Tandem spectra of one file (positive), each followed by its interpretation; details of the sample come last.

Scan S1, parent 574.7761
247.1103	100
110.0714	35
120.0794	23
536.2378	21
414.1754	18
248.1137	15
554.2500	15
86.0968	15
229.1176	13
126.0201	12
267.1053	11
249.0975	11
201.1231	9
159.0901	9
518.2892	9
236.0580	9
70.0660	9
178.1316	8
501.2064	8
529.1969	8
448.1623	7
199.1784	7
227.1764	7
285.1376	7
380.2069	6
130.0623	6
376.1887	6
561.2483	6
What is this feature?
By mass alone: 159.0901 C10H11N2+. No confident formula. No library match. Elutes at 257 s.

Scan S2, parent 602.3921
229.1527	100	C11H21N2O3+
245.1284	69
357.1799	65	C20H25N2O4+
358.2120	64
217.1329	52	C13H17N2O+
554.2441	49
233.1635	40	C14H21N2O+
211.1432	39	C11H19N2O2+
602.3874	34	C32H52N5O6+ precursor
261.1580	30	C15H21N2O2+
489.3062	28
183.1470	27
120.0794	26
245.1816	22
199.1790	21	C11H23N2O+
263.1357	20
227.1765	20
555.2475	20
246.1328	18
376.2251	18
342.2365	17	C17H32N3O4+
359.2139	16
230.1581	14
471.2986	13	C31H39N2O2+
86.0972	12
70.0657	11
133.0825	10
234.1674	7
Which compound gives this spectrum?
Tentative composition C32H52N5O6+. Likely class: Polypeptides. (p = 0.61). Elutes at 266 s.
Ranked candidates for C32H51N5O6 [M+H]+: CC(C)CC(N)C(=O)NC(CC(C)C)C(=O)N1CCCC1C(=O)NC(Cc1ccccc1)C(=O)NC(CC(C)C)C(=O)O (0.15) | CCC(C)C(NC(=O)C(Cc1ccccc1)NC(=O)C1CCCN1C(=O)C(N)CC(C)C)C(=O)NC(CC(C)C)C(=O)O (in silico) (0.03) | CCC(C)C(N)C(=O)N1CCCC1C(=O)NC(Cc1ccccc1)C(=O)NC(CC(C)C)C(=O)NC(C(=O)O)C(C)CC (in silico) (0.03) | something else (0.79)

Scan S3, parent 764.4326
261.1580	100	C15H21N2O2+
334.1758	99
318.1790	69	C17H24N3O3+
233.1630	60	C14H21N2O+
360.2267	35	C20H30N3O3+
245.1276	29	C14H17N2O2+
217.1331	27	C13H17N2O+
211.1434	27	C11H19N2O2+
408.2321	25
120.0807	24
358.2111	23	C20H28N3O3+
262.1622	19
762.4151	19
554.2404	19
319.1849	18
335.1800	17
229.1191	15	C11H13N6+
242.1499	14
389.2199	14	C25H29N2O2+
403.2670	12
237.1227	11	C12H17N2O3+
409.2286	11
431.2619	11
764.4330	10	C40H58N7O8+ precursor
183.1480	10	C10H19N2O+
462.2660	9
359.2192	9
159.0907	9	C10H11N2+
Best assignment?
Tentative composition C40H58N7O8+. (p = 0.52). Elutes at 267 s.

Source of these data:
Organism: Mus musculus
Instrument: impact
Preparation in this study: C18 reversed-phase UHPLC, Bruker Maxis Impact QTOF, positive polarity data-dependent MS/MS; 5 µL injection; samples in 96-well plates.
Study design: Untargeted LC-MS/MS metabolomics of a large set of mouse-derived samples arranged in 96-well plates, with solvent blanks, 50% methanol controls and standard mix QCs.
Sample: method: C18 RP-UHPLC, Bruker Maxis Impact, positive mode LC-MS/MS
